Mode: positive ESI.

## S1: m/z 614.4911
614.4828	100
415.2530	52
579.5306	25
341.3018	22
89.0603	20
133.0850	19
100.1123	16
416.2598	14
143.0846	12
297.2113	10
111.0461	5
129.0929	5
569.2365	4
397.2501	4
Best ion formula, uncertain: C31H68NO10+. This scan alone may not settle the call. Retention 10.6 min.
Fragment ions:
  89.0603 C4H9O2+
  133.0850 C6H13O3+
  143.0846 C11H11+
  415.2530 C18H39O10+
  614.4828 C31H68NO10+ (precursor)

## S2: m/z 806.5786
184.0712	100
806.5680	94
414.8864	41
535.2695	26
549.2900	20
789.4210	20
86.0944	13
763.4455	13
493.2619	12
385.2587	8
Best ion formula, uncertain: C46H81NO8P+. This scan alone may not settle the call. Retention 10.6 min.

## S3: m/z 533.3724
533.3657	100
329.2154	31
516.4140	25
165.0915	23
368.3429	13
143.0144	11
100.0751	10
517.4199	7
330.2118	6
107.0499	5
Best ion formula, uncertain: C26H54NaO9+. Another ion of the same compound would help confirm this. Retention 10.8 min.

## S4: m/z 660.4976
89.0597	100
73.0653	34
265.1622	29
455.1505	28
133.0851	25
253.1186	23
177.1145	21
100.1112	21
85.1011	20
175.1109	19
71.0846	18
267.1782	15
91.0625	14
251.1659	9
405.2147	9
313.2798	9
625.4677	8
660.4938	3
Fragments with one fitting formula: 100.1112 C6H14N+, 89.0597 C4H9O2+, 85.1011 C6H13+, 73.0653 C4H9O+, 71.0846 C5H11+. Commonly read as 89.0597 (polyethylene glycol unit), though other structures fit. Retention 10.5 min.

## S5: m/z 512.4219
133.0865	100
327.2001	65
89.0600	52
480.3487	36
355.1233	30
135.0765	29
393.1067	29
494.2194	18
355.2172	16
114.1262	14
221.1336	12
C26H58NO8+; most likely C26H54O8 as [M+NH4]+. No structure assigned. Retention 10.6 min.
Fragment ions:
  89.0600 C4H9O2+
  133.0865 C6H13O3+
  327.2001 C14H31O8+
Possible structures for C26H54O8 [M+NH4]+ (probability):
  0.46 Dodecylheptaglycol, CCCCCCCCCCCCOCCOCCOCCOCCOCCOCCOCCO
  0.54 none of these

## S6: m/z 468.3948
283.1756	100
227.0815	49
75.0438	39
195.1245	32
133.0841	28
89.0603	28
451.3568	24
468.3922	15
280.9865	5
Best ion formula, uncertain: C24H54NO7+. Retention 10.7 min.
Fragment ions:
  75.0438 C3H7O2+
  195.1245 C11H17NO2+•
  283.1756 C12H27O7+
  468.3922 C24H54NO7+ (precursor)

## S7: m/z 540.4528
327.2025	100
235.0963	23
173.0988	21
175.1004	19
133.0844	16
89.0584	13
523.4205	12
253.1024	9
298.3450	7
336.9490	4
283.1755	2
C28H62NO8+; most likely C28H58O8 as [M+NH4]+. No structure assigned. Retention 10.5 min.
Fragment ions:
  298.3450 C20H44N+
  327.2025 C14H31O8+
  523.4205 C28H59O8+ (NH3 lost)
Possible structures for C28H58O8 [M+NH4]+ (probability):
  0.13 CCCCCCCCCCCCCCOCCOCCOCCOCCOCCOCCOCCO
  0.06 CCCCCCCCCCCCC(C)OCCOCCOCCOCCOCCOCCOCCO (in silico)
  0.81 none of these

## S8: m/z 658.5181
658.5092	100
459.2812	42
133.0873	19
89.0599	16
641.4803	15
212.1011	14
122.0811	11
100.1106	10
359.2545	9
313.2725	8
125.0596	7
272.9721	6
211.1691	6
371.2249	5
Best ion formula, uncertain: C33H72NO11+. This scan alone may not settle the call. Retention 10.8 min.
Fragment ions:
  89.0599 C4H9O2+
  125.0596 C7H9O2+
  211.1691 C13H23O2+
  313.2725 C19H37O3+
  371.2249 C16H35O9+
  459.2812 C20H43O11+
  641.4803 C33H69O11+ (NH3 lost)
  658.5092 C33H72NO11+ (precursor)

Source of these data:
Mass spectrometer: 6560 Q-TOF LC/MS
Study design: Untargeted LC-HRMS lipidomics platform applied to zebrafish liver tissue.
Sample: run type: pooled QC
Dataset: Lipidomics of zebrafish liver tissues
